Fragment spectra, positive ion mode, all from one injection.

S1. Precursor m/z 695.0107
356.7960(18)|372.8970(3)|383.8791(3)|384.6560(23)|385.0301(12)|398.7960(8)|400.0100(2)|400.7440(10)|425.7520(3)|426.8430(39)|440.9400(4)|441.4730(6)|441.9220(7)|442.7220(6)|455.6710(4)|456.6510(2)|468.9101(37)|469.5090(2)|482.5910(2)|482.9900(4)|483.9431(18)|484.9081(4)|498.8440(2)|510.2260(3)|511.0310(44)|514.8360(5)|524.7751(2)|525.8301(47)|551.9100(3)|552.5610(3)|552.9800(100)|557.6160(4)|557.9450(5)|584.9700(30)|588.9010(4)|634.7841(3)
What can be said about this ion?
Likely inorganic or metal-containing ion. Retention time: 55.2 min.

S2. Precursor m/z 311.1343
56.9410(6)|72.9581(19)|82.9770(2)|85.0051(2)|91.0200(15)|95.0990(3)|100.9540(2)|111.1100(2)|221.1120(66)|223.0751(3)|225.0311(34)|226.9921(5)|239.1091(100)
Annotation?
Likely siloxane background ion. This scan alone may not settle the call. Retention time: 55.2 min.

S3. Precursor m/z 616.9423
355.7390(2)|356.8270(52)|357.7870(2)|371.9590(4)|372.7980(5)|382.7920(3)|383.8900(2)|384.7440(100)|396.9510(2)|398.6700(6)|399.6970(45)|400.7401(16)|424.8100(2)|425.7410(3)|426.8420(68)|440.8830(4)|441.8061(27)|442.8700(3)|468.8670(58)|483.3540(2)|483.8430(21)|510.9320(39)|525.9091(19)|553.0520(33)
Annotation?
Likely inorganic or metal-containing ion. Retention time: 55.2 min.

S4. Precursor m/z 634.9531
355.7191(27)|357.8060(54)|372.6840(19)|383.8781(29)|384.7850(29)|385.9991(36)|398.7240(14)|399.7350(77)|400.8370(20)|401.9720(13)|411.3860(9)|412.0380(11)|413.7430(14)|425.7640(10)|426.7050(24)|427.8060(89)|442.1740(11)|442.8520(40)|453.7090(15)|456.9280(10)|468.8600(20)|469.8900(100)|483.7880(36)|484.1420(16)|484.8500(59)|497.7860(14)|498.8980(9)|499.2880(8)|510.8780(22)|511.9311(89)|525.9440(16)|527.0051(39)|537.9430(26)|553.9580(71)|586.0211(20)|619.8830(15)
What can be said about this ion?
Likely inorganic or metal-containing ion. Retention time: 55.2 min.

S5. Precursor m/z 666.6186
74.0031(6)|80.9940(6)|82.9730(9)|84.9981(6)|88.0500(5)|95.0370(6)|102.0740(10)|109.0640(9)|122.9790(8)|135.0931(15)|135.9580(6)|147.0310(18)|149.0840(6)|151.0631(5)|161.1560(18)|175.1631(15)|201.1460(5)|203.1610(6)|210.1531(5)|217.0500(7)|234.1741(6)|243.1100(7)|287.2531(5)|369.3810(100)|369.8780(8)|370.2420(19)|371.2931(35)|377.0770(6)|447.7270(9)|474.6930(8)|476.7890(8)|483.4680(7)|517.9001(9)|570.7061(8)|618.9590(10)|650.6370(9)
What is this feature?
Composition C45H80NO2+; not identified further. This scan alone may not settle the call. Much of the strong signal is not assigned to this ion. Retention time: 55.2 min.

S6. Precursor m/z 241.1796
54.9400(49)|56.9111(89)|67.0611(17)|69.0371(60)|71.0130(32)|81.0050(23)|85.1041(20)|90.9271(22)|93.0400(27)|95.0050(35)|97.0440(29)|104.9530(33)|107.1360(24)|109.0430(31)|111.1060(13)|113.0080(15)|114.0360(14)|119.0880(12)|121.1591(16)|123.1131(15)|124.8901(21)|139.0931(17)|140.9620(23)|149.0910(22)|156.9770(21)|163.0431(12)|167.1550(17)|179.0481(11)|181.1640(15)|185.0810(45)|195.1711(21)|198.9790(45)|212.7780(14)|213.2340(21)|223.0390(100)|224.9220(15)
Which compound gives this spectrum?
Ion formula probably C14H25O3+. Much of the strong signal is not assigned to this ion. Retention time: 55.2 min.

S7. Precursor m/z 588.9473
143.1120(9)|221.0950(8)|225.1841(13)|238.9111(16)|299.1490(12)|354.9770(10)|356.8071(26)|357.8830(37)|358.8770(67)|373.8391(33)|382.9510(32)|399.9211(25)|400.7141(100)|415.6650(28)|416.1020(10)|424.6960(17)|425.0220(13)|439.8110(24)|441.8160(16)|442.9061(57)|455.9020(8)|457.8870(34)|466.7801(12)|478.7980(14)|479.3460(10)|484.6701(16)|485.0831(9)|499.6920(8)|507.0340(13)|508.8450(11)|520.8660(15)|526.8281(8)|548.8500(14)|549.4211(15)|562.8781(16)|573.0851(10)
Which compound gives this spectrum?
Likely inorganic or metal-containing ion. Retention time: 55.2 min.

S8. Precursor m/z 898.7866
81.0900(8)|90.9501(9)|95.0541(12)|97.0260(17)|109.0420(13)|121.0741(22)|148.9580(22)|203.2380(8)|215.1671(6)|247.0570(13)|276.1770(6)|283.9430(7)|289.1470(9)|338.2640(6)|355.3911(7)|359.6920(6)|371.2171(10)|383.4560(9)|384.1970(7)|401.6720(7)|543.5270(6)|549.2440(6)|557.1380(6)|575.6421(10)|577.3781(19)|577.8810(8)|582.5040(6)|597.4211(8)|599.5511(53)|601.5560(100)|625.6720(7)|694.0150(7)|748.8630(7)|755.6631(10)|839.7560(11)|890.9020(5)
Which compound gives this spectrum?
Likely formula C57H100O6 ([M+NH4]+, ion C57H104NO6+). Retention time: 55.2 min.

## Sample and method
Organism or sample type: Homo sapiens
Instrument: Orbitrap Eclipse
Material: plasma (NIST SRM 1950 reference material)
Method: MS/MS in quadrupole linear ion trap
Data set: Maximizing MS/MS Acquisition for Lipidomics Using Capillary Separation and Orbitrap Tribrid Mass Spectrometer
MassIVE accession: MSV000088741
